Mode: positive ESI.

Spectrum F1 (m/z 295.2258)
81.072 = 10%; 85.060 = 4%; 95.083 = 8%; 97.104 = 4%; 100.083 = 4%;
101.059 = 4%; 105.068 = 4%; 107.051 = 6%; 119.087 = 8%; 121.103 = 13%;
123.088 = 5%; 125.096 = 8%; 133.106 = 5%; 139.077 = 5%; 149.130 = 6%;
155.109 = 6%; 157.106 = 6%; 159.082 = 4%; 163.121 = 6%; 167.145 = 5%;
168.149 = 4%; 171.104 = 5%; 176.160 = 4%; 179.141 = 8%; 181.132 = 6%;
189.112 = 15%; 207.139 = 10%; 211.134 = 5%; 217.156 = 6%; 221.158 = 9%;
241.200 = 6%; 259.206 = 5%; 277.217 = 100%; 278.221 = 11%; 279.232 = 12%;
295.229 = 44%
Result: The ion is C18H31O3+. A better scan would help confirm this. RT 315 s.

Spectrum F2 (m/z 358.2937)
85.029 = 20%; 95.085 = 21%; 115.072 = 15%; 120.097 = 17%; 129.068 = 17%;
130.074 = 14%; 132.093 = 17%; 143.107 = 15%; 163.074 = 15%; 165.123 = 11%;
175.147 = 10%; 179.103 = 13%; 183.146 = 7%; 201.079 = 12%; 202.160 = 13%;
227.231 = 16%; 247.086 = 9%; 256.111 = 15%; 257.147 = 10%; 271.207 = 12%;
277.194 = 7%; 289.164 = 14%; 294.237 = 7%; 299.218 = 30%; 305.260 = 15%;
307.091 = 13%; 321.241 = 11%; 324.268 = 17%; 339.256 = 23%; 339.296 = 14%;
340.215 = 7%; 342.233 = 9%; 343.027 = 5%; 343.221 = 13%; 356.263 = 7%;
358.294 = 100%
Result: Ion formula probably C20H40NO4+. A better scan would help confirm this. Much of the strong signal is not assigned to this ion. RT 316 s.

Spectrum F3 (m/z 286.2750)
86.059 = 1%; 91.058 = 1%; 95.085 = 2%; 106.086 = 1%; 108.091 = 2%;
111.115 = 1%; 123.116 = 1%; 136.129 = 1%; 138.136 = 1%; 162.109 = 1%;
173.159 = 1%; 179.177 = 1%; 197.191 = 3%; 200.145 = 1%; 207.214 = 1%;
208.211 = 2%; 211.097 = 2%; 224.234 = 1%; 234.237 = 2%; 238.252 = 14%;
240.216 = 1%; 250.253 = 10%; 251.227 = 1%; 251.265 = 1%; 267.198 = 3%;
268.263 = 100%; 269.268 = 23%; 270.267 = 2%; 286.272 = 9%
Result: [M+H]+ of C17H35NO2; a weak lead is 1-aminoheptadec-3-ene-1,2-diol, CCCCCCCCCCCCCC=CC(O)C(N)O or something close to it. RT 317 s.

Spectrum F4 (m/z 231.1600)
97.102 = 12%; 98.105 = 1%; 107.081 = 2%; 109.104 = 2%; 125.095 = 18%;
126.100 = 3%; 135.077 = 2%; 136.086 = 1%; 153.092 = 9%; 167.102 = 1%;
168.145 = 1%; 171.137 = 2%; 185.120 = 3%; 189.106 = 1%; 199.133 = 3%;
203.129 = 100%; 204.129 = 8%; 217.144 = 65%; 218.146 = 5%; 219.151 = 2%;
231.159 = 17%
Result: [M+H]+ of C12H22O4; best candidate, uncertain: 9-O-ethyl 1-O-methyl nonanedioate, CCOC(=O)CCCCCCCC(=O)OC. Likely class: Fatty Acyls. RT 318 s.
Chance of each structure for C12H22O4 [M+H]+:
- 9-O-ethyl 1-O-methyl nonanedioate, CCOC(=O)CCCCCCCC(=O)OC (64%)
- something else (36%)

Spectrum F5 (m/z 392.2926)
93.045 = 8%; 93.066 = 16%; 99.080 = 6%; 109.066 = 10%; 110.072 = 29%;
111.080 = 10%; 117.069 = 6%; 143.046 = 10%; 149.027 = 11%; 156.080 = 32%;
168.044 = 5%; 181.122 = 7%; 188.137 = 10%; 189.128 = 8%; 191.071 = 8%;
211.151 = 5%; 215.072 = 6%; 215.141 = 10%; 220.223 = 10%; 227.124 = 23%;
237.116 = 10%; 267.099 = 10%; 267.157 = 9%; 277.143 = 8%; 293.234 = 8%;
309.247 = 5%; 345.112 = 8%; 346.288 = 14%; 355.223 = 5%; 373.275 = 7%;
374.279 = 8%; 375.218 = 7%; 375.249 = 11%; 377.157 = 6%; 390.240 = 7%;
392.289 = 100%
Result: [M+H]+ of C22H37N3O3; a weak lead is His-C16:1, CCCCCCC=CCCCCCCCC(=O)NC(Cc1ncc[nH]1)C(=O)O or something close to it. A better scan would help confirm this. RT 319 s.
Chance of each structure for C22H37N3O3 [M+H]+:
- His-C16:1, CCCCCCC=CCCCCCCCC(=O)NC(Cc1ncc[nH]1)C(=O)O (8%)
- something else (92%)

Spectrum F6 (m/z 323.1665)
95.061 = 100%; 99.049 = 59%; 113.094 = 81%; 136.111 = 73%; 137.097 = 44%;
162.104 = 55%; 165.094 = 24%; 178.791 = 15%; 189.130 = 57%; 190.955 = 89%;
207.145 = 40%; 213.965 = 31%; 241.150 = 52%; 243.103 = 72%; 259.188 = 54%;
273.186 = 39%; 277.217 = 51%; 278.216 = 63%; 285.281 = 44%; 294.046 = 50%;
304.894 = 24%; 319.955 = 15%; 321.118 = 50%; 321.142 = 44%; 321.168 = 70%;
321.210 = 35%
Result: Ion formula probably C16H28NaO3S+. Another ion of the same compound would help confirm this. Much of the strong signal is not assigned to this ion. RT 320 s.

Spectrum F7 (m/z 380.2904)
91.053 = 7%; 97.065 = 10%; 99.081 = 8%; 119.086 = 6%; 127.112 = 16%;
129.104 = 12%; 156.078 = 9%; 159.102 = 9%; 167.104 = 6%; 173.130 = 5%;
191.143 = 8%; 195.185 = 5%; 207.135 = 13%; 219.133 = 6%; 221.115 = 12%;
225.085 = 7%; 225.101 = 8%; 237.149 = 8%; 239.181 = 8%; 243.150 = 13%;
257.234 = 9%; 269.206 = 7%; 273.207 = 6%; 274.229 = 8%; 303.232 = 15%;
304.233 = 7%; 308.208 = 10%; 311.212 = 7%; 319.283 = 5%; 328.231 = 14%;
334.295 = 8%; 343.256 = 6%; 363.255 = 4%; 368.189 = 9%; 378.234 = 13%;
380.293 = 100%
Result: Likely formula C21H37N3O3 ([M+H]+, ion C21H38N3O3+). A better scan would help confirm this. RT 321 s.
Chance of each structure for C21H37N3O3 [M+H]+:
- His-C15:0, CCCCCCCCCCCCCCC(=O)NC(Cc1ncc[nH]1)C(=O)O (14%)
- something else (86%)

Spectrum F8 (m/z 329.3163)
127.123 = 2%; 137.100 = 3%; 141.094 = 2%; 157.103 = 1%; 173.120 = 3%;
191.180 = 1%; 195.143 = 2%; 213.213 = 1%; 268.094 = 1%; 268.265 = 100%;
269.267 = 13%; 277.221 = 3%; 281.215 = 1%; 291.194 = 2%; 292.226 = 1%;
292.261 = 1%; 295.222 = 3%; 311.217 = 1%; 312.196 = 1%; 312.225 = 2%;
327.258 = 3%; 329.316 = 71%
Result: The ion is C19H41N2O2+. A better scan would help confirm this. RT 321 s.
Chance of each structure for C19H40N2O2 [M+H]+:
- N,N-dimethyl-3-(tetradecanoylamino)propan-1-amine oxide, CCCCCCCCCCCCCC(=O)NCCC[N+](C)(C)[O-] (28%)
- something else (72%)

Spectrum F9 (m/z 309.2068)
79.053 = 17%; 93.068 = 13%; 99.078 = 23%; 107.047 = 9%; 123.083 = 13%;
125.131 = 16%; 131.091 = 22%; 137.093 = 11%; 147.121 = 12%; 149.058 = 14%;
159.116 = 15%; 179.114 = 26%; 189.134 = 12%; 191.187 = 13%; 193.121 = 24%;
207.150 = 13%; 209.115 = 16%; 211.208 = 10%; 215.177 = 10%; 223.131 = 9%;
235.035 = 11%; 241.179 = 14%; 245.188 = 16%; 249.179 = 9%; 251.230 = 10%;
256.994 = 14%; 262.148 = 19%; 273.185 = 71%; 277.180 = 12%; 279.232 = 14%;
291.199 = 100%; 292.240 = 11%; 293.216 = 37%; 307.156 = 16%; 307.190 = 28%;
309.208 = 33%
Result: Ion formula probably C18H29O4+. RT 321 s.

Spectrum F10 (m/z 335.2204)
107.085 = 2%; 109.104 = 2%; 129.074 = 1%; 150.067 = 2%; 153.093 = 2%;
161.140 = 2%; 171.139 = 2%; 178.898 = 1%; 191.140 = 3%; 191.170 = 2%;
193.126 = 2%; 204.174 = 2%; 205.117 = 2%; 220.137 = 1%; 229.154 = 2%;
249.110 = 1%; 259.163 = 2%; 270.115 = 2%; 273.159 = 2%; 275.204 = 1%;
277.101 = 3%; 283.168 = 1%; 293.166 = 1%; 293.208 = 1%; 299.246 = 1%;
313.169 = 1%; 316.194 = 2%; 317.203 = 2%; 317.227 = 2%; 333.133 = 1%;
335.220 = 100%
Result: Ion formula probably C20H31O4+. A better scan would help confirm this. RT 322 s.

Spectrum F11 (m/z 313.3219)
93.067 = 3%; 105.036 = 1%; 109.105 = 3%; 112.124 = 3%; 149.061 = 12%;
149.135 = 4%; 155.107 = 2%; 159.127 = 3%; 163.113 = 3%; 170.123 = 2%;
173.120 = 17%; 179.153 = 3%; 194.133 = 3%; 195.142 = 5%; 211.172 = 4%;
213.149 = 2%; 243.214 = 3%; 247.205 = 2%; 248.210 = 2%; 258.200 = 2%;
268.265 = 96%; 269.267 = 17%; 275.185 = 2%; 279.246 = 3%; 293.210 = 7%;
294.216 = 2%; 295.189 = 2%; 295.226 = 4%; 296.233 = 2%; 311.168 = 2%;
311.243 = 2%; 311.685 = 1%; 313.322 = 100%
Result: Likely formula C19H40N2O ([M+H]+, ion C19H41N2O+). A better scan would help confirm this. RT 323 s.
Chance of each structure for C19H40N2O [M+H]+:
- N-[3-(dimethylamino)propyl]tetradecanamide, CCCCCCCCCCCCCC(=O)NCCCN(C)C (10%)
- something else (90%)

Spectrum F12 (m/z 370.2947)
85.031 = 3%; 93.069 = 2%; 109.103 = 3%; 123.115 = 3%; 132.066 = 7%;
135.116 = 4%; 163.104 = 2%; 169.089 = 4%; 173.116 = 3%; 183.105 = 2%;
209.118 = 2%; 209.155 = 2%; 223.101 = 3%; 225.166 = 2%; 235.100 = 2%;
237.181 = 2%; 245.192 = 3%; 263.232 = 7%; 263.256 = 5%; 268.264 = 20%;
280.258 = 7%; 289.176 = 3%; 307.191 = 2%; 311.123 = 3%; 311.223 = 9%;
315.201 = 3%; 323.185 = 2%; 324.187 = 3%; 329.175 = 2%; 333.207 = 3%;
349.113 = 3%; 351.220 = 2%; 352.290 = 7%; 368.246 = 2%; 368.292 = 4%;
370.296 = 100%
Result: Ion formula probably C21H40NO4+. RT 324 s.

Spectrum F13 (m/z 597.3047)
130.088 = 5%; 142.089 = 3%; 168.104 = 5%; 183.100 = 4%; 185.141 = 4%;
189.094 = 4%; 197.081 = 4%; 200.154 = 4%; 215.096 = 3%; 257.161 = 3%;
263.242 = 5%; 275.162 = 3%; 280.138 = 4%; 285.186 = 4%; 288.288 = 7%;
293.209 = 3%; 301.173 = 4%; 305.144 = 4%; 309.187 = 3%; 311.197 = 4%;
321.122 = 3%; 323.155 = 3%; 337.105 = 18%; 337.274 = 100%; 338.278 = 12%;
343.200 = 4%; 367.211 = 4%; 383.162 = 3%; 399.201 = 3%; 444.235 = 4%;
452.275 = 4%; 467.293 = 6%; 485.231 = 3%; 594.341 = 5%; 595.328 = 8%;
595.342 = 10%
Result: A weak lead: LPI 18:2, C27H49O12P, [M+H]+. RT 324 s.

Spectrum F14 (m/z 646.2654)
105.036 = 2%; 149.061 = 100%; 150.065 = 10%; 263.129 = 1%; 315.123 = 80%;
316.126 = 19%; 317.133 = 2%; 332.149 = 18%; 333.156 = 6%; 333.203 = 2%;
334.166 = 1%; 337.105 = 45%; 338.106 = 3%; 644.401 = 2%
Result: Ion formula probably C36H40NO10+. Another ion of the same compound would help confirm this. RT 327 s.

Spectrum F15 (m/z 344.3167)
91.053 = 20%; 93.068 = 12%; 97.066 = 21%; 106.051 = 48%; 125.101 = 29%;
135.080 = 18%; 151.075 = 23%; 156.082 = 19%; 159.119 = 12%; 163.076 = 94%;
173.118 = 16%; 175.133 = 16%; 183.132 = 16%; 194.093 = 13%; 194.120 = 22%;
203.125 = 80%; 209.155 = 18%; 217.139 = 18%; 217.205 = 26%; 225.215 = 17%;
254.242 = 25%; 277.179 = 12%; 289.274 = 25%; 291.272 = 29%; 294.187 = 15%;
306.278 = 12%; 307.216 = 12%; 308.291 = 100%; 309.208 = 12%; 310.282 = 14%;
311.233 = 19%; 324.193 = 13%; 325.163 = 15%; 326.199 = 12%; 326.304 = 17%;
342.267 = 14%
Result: Ion formula probably C20H42NO3+. RT 330 s.

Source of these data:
Organism or sample type: Homo sapiens
Acquired on: maXis
Preparation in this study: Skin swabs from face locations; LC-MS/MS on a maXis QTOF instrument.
Sample: treatment: no cleanser (washout, water only); material: facial skin swab; time: end of washout, week 4
Study: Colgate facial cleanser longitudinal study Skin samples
